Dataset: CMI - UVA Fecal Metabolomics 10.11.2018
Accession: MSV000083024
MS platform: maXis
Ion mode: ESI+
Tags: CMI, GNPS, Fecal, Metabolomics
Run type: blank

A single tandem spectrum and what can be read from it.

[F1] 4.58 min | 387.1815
**dominant [over 50%]** 119.049 [C8H7O+]
**major [15 to 50%]** 95.050 [C6H7O+]
**minor [4 to 15%]** 83.032, 91.054 [C7H7+], 97.066 [C6H9O+], 124.083, 137.091, 171.060, 214.931, 246.979, 255.014, 267.121 [C14H19O5+], 330.977, 361.852
Best ion formula, uncertain: C22H27O6+. Confidence 0.80.
Chance of each structure for C22H26O6 [M+H]+: O=C(Cc1ccccc1)c1ccc2c(c1)OCCOCCOCCOCCO2 10%; something else 90%
